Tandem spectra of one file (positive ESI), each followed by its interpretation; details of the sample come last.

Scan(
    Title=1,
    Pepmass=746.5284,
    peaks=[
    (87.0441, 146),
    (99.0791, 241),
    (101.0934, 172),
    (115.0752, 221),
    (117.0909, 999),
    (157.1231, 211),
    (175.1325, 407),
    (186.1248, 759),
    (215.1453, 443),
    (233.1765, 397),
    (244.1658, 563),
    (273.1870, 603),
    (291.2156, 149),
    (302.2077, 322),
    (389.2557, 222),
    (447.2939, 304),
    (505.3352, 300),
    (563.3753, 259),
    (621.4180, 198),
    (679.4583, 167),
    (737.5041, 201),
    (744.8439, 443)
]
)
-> Low-mass fragments fit 157.1231 C9H17O2+, 87.0441 C4H7O2+. tR 8.4 min.

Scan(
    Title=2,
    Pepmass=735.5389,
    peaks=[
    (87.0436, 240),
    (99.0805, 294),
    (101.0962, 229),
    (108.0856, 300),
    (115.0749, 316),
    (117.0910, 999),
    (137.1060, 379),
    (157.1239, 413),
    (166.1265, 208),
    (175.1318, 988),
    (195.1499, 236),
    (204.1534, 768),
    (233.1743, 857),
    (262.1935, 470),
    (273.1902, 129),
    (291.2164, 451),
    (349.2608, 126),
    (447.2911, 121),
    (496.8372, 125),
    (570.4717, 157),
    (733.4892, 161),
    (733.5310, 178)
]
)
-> Low-mass fragments fit 101.0962 C6H13O+, 87.0436 C4H7O2+. tR 8.4 min.

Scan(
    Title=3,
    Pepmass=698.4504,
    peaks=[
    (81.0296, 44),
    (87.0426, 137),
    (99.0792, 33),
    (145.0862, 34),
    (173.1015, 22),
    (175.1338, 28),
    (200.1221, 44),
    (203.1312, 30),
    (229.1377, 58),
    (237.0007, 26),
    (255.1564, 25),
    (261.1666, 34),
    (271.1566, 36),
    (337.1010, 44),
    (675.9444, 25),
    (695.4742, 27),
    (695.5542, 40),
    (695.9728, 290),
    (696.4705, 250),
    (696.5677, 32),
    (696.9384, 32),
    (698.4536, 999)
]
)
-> Low-mass fragments fit 145.0862 C7H13O3+. tR 8.4 min.

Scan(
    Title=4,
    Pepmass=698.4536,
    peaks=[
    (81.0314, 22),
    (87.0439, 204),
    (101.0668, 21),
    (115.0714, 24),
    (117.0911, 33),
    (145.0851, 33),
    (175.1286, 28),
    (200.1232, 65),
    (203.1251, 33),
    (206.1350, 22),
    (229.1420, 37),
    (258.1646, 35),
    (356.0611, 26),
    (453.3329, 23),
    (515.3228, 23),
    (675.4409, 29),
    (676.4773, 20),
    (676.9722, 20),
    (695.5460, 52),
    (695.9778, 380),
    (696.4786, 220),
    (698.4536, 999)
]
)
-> Low-mass fragments fit 117.0911 C6H13O2+, 87.0439 C4H7O2+. tR 8.4 min.

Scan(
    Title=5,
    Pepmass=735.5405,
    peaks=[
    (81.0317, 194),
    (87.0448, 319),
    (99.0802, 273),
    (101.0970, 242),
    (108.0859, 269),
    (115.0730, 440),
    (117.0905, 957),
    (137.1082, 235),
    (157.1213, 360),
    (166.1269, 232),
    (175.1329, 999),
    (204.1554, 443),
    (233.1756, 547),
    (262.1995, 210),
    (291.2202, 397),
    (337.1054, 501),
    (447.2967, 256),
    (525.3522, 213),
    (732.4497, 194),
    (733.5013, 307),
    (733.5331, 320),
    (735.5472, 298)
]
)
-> Low-mass fragments fit 137.1082 C8H13N2+, 101.0970 C6H13O+, 87.0448 C4H7O2+. tR 8.4 min.

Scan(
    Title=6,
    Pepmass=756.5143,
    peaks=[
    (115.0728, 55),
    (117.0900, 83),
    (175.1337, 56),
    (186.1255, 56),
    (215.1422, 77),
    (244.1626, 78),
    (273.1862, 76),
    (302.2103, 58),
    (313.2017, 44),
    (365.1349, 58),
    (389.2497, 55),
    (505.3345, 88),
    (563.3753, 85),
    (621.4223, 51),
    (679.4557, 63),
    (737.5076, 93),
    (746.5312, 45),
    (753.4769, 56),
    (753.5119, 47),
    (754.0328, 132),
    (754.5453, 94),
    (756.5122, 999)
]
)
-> Best ion formula, uncertain: C41H75NO9P+. This scan alone may not settle the call. Estimated probability 0.72. tR 8.5 min.
Fragment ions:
  756.5122 precursor
  679.4557 C38H66NO7P+•
  563.3753 C32H54NO5P+•
  365.1349 C15H26O8P+
  313.2017 C17H29O5+
  302.2103 C19H28NO2+
  273.1862 C18H25O2+
  215.1422 C15H19O+
  175.1337 C9H19O3+
  117.0900 C6H13O2+

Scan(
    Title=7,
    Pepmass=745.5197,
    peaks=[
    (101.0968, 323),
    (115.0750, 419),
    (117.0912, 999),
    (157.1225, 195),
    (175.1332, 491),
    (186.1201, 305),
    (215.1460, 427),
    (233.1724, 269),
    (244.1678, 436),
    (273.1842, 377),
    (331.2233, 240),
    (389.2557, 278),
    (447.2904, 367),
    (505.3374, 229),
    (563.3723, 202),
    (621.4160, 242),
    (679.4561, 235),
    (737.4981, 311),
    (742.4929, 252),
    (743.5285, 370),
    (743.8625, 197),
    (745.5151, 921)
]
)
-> Low-mass fragments fit 157.1225 C9H17O2+, 117.0912 C6H13O2+, 101.0968 C6H13O+. tR 8.5 min.

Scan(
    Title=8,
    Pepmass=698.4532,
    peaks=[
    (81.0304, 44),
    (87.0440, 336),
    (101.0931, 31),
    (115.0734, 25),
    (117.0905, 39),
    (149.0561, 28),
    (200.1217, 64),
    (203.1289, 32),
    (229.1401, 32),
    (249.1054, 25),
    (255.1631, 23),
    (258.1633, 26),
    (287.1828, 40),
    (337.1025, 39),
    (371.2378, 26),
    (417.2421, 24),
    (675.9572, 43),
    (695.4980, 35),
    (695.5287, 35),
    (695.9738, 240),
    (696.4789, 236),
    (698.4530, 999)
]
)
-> Low-mass fragments fit 87.0440 C4H7O2+. tR 8.5 min.

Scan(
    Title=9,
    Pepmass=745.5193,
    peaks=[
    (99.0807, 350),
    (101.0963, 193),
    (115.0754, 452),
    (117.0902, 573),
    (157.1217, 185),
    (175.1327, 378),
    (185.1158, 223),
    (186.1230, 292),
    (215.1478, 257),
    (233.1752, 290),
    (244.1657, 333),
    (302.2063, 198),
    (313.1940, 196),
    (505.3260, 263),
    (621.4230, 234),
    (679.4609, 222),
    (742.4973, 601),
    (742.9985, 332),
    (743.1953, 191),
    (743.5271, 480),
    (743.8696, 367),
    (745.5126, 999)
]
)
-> Low-mass fragments fit 101.0963 C6H13O+, 99.0807 C6H11O+. tR 8.5 min.

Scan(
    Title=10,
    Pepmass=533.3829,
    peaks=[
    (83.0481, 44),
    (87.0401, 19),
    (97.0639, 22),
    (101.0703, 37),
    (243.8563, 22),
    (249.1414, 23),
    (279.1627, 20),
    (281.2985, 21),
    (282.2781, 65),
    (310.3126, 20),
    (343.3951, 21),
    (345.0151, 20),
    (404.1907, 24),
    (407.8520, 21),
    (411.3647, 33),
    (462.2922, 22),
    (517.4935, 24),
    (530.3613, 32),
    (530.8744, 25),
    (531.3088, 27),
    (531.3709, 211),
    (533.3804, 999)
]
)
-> Low-mass fragments fit 101.0703 C4H9N2O+. tR 8.5 min.

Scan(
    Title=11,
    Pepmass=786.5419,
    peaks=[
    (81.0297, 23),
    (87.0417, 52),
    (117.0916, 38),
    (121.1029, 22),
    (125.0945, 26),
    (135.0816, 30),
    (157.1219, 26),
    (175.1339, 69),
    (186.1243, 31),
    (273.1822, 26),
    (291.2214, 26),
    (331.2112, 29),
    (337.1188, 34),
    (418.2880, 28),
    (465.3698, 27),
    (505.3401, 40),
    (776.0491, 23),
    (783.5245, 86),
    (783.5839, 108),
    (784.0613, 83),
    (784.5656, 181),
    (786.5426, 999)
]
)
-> Best ion formula, uncertain: C46H77NO7P+. This scan alone may not settle the call. tR 8.5 min.

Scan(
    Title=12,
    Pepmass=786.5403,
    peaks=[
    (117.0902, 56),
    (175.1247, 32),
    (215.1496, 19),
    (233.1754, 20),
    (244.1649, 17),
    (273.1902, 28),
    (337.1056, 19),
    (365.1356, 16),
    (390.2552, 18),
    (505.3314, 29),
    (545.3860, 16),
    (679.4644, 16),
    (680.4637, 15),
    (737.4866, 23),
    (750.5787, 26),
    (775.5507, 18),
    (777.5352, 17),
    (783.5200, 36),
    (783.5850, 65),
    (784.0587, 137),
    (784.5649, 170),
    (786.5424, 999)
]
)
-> Best ion formula, uncertain: C46H77NO7P+. This scan alone may not settle the call. tR 8.5 min.

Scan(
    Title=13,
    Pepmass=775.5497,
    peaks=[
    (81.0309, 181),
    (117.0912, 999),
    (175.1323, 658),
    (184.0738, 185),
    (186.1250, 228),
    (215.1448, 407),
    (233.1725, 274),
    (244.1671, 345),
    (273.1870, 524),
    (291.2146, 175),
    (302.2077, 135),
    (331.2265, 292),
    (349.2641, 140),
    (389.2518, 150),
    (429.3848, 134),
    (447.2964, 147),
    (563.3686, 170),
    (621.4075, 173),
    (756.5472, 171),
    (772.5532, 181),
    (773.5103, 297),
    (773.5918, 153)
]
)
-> Low-mass fragments fit 117.0912 C6H13O2+. tR 8.5 min.

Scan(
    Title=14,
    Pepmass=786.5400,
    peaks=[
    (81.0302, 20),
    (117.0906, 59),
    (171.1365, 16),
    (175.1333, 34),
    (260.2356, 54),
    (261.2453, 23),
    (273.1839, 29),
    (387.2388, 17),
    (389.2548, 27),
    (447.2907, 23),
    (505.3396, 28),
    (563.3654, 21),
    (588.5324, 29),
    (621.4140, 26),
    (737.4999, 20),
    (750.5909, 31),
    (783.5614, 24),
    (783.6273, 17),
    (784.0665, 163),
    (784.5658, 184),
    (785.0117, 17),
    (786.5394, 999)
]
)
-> Best ion formula, uncertain: C46H77NO7P+. This scan alone may not settle the call. tR 8.5 min.

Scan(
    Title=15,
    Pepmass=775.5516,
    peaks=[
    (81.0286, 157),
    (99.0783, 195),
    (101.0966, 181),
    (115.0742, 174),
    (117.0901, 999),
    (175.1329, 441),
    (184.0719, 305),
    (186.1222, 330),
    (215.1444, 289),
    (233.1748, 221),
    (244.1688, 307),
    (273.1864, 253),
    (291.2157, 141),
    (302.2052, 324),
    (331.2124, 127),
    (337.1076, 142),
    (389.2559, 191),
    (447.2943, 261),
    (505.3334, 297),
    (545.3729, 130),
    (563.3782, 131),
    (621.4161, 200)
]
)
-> Low-mass fragments fit 101.0966 C6H13O+. tR 8.5 min.

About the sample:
Species: Homo sapiens
Mass spectrometer: maXis
Material: feces
Project: Danone fermentation study
Tags: fecal, fermentation, fermented foods
Repository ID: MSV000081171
